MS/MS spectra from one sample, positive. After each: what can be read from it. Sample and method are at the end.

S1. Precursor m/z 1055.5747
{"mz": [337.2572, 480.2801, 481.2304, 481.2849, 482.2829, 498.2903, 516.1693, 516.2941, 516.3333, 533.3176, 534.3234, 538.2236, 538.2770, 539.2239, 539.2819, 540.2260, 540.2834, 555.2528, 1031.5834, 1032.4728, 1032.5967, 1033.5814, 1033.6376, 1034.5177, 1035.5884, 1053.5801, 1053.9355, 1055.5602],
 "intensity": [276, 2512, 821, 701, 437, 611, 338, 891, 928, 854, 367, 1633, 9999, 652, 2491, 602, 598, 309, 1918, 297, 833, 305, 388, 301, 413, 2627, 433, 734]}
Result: Ion formula C52H90N2NaO14S2+; adduct and structure open. The selected precursor is its M+2 isotope peak. Elutes at 260 s.

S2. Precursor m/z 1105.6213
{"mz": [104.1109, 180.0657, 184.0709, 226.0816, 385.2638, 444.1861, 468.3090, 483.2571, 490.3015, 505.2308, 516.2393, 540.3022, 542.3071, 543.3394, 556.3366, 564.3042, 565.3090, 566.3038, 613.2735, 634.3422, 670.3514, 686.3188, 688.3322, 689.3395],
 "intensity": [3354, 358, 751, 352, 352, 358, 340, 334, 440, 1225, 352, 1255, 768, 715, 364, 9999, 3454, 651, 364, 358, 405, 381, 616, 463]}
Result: Best ion formula, uncertain: C56H96N2NaO14P2+. Much of the strong signal is not assigned to this ion. Elutes at 367 s.

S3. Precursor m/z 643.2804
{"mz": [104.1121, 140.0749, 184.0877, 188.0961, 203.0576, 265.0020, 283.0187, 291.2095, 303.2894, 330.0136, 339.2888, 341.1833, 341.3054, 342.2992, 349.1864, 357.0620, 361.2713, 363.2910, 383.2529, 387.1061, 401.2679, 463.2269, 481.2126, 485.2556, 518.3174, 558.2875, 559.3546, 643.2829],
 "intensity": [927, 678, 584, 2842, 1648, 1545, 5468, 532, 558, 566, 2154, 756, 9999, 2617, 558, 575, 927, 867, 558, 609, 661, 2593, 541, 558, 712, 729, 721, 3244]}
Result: Tentatively the lipid LPI 20:4 (C29H49O12P, [M+Na]+). A better scan would help confirm this. Confidence 0.68. Elutes at 409 s.
Peak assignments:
m/z 283.0187 C6H13NaO9P+
m/z 303.2894 C18H39O3+
m/z 341.3054 C21H41O3+
m/z 349.1864 C16H29O8+
m/z 361.2713 C21H38NaO3+
m/z 363.2910 C23H39O3+
m/z 387.1061 C13H24O11P+
m/z 485.2556 C28H37O7+
m/z 643.2829 C29H49NaO12P+ (precursor)

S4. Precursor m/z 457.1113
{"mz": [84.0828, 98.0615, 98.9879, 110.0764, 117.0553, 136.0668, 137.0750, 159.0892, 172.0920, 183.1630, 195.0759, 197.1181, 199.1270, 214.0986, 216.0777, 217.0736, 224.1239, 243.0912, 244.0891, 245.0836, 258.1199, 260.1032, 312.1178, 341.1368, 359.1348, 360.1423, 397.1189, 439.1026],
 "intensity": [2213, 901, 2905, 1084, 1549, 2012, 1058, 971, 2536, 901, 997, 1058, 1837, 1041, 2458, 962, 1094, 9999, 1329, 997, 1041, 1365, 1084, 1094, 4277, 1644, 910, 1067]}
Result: [M+H]+ of C17H21N4O9P; best candidate, uncertain: flavin mononucleotide, Cc1cc2nc3c(O)nc(=O)nc-3n(CC(O)C(O)C(O)COP(=O)(O)O)c2cc1C. A better scan would help confirm this. Confidence 0.70. Elutes at 179 s.
Possible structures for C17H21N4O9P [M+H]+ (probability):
flavin mononucleotide, Cc1cc2nc3c(O)nc(=O)nc-3n(CC(O)C(O)C(O)COP(=O)(O)O)c2cc1C: 0.70
Cc1ccc2c(nc3c(=O)[nH]c(=O)nc-3n2CC(O)C(O)C(O)COP(=O)(O)O)c1C: 0.06
Cc1cc2nc3c(=O)[nH]c(=O)nc-3n(CC(O)C(OP(=O)(O)O)C(O)CO)c2cc1C: 0.04
Cc1cc2nc3c(=O)[nH]c(=O)nc-3n(CC(O)C(O)C(CO)OP(=O)(O)O)c2cc1C: 0.04
not listed: 0.16
Peak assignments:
m/z 117.0553 C5H9O3+
m/z 195.0759 C9H11N2O3+
m/z 197.1181 C11H17O3+
m/z 216.0777 C11H10N3O2+
m/z 260.1032 C13H14N3O3+
m/z 359.1348 C17H19N4O5+
m/z 439.1026 C17H20N4O8P+

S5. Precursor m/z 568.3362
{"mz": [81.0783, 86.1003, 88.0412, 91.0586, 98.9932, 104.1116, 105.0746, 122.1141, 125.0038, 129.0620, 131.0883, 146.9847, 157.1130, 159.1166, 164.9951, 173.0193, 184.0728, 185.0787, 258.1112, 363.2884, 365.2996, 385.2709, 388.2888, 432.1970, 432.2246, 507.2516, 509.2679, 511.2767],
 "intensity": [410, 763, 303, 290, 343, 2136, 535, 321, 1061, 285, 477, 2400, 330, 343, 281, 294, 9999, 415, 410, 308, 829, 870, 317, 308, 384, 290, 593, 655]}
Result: Probably LPC 22:6, C30H50NO7P, as [M+H]+. A better scan would help confirm this. Confidence 0.71. Elutes at 410 s.
Peak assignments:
m/z 146.9847 C4H4O4P+
m/z 184.0728 C5H15NO4P+
m/z 258.1112 C8H21NO6P+
m/z 385.2709 C18H42O6P+
m/z 509.2679 C27H42O7P+

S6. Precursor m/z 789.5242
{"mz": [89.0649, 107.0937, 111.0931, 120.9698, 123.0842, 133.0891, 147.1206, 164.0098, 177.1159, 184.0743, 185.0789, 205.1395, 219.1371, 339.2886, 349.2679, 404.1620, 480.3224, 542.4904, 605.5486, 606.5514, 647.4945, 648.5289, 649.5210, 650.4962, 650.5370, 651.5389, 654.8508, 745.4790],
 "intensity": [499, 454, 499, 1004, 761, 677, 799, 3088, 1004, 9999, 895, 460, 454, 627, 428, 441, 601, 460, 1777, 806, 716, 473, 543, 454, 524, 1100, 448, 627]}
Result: Tentatively the lipid PE 40:8 (C45H74NO8P, [M+H]+). The selected precursor is its M+1 isotope peak. Confidence 0.62. Elutes at 520 s.

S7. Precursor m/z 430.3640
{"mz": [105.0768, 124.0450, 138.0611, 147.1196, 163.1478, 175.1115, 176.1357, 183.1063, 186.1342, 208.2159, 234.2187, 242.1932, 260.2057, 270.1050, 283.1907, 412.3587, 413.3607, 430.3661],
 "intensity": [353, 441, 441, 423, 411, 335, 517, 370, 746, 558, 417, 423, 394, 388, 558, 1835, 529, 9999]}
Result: Best ion formula, uncertain: C28H48NO2+. Elutes at 286 s.

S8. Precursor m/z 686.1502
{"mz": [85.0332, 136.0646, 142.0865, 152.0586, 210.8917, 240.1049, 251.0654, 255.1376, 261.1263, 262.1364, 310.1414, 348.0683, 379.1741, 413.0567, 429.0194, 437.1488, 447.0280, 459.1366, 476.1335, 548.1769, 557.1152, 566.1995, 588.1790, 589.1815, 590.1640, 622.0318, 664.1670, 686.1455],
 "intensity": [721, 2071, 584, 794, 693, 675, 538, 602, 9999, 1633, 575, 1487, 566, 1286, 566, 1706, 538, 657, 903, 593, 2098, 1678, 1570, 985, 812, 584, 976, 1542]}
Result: Losses from the precursor: H3PO4 to 588.1790, C5H7NO3 to 557.1152. Elutes at 148 s.

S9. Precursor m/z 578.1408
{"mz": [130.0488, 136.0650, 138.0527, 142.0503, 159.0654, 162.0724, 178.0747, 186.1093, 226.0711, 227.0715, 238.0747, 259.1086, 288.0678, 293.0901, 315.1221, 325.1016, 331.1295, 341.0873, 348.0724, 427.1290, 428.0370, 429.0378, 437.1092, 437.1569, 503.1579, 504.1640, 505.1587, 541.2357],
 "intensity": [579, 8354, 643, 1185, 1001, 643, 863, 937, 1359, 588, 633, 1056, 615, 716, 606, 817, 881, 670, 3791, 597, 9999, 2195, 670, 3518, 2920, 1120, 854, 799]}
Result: Low-mass fragments fit 142.0503 C6H8NO3+. Elutes at 153 s.

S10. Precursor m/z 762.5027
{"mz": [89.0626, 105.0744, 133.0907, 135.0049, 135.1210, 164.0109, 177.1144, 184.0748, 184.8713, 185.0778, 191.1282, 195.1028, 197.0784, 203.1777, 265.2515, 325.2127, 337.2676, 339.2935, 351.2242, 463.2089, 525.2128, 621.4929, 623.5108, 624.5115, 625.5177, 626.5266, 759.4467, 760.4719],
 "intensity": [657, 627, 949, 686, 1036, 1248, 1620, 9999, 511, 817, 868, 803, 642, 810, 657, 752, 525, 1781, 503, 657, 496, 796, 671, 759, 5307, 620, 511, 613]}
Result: Best ion formula, uncertain: C43H73NO8P+. Elutes at 514 s.

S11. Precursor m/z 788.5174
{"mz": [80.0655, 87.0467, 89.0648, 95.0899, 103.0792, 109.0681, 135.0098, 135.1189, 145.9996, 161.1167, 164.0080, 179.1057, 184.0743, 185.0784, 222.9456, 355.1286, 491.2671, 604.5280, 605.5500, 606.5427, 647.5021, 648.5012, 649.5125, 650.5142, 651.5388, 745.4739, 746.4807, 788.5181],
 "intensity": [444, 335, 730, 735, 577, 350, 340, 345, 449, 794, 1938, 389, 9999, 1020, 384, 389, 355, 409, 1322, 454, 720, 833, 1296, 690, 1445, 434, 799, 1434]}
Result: Best ion formula, uncertain: C43H76NNaO8P+. Another ion of the same compound would help confirm this. Confidence 0.75. Elutes at 511 s.
Peak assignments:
m/z 145.9996 C4H5NO3P+
m/z 161.1167 C8H17O3+
m/z 164.0080 C2H8NNaO4P+
m/z 604.5280 C36H71NNaO4+
m/z 647.5021 C41H68NaO4+
m/z 788.5181 C43H76NNaO8P+ (precursor)

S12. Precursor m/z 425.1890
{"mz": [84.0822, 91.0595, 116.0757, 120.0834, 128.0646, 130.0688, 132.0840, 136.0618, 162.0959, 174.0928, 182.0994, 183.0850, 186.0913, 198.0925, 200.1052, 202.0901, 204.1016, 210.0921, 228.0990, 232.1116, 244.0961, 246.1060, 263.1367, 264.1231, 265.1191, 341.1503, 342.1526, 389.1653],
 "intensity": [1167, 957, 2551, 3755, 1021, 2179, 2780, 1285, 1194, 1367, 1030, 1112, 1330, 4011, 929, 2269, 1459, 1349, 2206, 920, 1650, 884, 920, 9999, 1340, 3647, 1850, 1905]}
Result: C20H29N2O8+; most likely C20H28N2O8 as [M+H]+. No structure assigned. Likely class: Carboxylic acids and derivatives. A better scan would help confirm this. Confidence 0.92. Elutes at 189 s.
Possible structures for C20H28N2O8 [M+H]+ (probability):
O=C(CNC(Cc1ccccc1)C(=O)N1CCCC1C(=O)O)C(O)C(O)C(O)CO (in silico): 0.17
O=C(O)C1CCCN1C(=O)C(Cc1ccccc1)NCC1(O)OC(CO)C(O)C1O (in silico): 0.04
not listed: 0.79
Peak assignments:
m/z 186.0913 C12H12NO+
m/z 198.0925 C13H12NO+
m/z 204.1016 C12H14NO2+
m/z 210.0921 C14H12NO+
m/z 228.0990 C11H16O5+•
m/z 232.1116 C17H14N+
m/z 244.0961 C14H14NO3+
m/z 264.1231 C14H18NO4+
m/z 265.1191 C13H17N2O4+
m/z 341.1503 C19H21N2O4+

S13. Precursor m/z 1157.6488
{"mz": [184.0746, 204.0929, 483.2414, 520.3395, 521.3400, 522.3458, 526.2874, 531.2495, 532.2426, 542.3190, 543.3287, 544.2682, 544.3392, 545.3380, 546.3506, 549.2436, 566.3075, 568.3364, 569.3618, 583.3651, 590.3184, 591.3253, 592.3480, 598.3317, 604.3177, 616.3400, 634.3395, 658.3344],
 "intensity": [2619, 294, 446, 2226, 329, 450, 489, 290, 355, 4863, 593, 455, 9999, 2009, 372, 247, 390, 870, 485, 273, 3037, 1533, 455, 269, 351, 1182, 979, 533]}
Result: Best ion formula, uncertain: C60H100N2NaO14P2+. Another ion of the same compound would help confirm this. Much of the strong signal is not assigned to this ion. Elutes at 381 s.

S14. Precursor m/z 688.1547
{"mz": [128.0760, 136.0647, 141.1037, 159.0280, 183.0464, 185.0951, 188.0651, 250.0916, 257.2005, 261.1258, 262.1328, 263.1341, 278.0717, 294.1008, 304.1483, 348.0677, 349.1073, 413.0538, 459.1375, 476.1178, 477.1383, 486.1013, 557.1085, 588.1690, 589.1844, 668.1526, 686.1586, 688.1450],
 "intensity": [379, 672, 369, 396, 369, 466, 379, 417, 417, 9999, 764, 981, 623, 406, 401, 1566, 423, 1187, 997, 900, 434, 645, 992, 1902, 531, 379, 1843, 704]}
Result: [M+H]+ of C21H35N7O13P2S; best candidate, uncertain: 3'-Dephosphocoenzyme A, CC(C)(COP(=O)(O)OP(=O)(O)OCC1OC(n2cnc3c(N)ncnc32)C(O)C1O)C(O)C(=O)NCCC(=O)NCCS. A better scan would help confirm this. Confidence 0.60. Elutes at 146 s.
Possible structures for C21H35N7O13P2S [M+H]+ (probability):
3'-Dephosphocoenzyme A, CC(C)(COP(=O)(O)OP(=O)(O)OCC1OC(n2cnc3c(N)ncnc32)C(O)C1O)C(O)C(=O)NCCC(=O)NCCS: 0.60
not listed: 0.40
Peak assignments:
m/z 257.2005 C17H25N2+
m/z 588.1690 C19H36N5O10P2S+

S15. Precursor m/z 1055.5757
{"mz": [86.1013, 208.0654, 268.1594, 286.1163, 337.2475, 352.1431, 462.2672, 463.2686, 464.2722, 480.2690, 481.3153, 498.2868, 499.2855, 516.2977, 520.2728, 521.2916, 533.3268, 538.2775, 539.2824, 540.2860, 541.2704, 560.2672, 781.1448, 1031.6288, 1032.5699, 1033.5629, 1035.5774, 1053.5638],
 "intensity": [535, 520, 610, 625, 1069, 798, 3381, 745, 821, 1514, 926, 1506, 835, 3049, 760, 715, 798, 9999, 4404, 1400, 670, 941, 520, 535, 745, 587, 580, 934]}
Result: Ion formula C52H90N2NaO14S2+; adduct and structure open. The selected precursor is its M+2 isotope peak. Elutes at 286 s.

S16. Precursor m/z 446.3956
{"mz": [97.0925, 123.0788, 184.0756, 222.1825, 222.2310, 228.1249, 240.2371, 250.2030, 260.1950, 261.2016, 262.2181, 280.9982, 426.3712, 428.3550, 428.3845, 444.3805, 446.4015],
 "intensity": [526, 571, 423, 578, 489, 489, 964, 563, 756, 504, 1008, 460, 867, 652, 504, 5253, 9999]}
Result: Best ion formula, uncertain: C29H52NO2+. A better scan would help confirm this. Elutes at 305 s.

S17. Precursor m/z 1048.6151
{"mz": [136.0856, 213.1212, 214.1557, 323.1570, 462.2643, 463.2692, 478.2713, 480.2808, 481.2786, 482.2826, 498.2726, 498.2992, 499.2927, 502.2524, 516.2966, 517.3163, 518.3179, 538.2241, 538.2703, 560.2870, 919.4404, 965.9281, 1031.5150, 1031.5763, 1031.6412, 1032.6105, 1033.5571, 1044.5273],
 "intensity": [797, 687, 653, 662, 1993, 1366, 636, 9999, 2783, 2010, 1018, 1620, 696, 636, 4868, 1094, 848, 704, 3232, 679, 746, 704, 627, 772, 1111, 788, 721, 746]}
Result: Best ion formula, uncertain: C52H94N3O14S2+. Another ion of the same compound would help confirm this. Confidence 0.89. Elutes at 257 s.
Peak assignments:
m/z 214.1557 C10H20N3O2+
m/z 323.1570 C20H23N2S+
m/z 478.2713 C28H36N3O4+

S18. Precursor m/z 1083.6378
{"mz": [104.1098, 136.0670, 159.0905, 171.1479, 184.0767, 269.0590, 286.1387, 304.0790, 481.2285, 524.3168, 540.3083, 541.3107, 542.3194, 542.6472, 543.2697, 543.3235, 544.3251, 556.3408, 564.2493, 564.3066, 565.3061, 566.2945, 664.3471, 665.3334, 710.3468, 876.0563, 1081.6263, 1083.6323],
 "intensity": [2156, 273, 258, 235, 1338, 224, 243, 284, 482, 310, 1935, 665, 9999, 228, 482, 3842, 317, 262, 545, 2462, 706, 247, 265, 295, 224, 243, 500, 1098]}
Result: Best ion formula, uncertain: C56H97N2O14P2+. Much of the strong signal is not assigned to this ion. Elutes at 366 s.

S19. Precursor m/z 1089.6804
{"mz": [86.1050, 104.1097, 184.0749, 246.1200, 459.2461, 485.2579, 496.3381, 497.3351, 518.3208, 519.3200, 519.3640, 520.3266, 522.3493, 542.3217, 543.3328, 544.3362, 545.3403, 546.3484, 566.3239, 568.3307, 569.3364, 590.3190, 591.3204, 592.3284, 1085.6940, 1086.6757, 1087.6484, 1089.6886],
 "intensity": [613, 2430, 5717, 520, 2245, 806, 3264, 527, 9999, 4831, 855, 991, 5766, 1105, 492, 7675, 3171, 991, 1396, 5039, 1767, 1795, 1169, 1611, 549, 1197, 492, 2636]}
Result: Best ion formula, uncertain: C54H104N2NaO14P2+. Another ion of the same compound would help confirm this. Much of the strong signal is not assigned to this ion. Elutes at 399 s.

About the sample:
Organism: Mus musculus
Instrument: maXis 4G
Run details: material: liver; treatment: taurocholic acid gavage; extract: methanol-water (7:3)
Title: Bile acids gavage experiment
